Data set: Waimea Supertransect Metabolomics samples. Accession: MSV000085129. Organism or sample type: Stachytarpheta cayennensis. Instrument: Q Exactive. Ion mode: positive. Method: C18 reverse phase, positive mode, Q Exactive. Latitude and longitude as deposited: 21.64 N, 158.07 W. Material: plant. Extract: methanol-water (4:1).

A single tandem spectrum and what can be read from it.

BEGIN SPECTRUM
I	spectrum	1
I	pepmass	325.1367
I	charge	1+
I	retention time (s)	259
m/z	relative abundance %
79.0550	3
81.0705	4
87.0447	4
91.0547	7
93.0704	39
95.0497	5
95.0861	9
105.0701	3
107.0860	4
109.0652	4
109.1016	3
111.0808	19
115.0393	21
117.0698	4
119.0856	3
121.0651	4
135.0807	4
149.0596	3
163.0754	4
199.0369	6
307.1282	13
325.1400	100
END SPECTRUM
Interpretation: Tentative formulas, best first: C13H22N2NaO6+ (100% of fragment height). The first would be C13H22N2O6 as [M+Na]+. Assuming C13H22N2NaO6+: main product ions: 307.1282 C13H20N2NaO5+, 163.0754 C10H11O2+, 149.0596 C9H9O2+, 135.0807 C9H11O+, 121.0651 C8H9O+, 119.0856 C9H11+, 117.0698 C9H9+, 115.0393 C5H7O3+, 111.0808 C7H11O+, 109.1016 C8H13+, 109.0652 C7H9O+, 107.0860 C8H11+, 105.0701 C8H9+, 95.0861 C7H11+, 95.0497 C6H7O+, 93.0704 C7H9+, 91.0547 C7H7+, 87.0447 C4H7O2+, 81.0705 C6H9+, 79.0550 C6H7+.
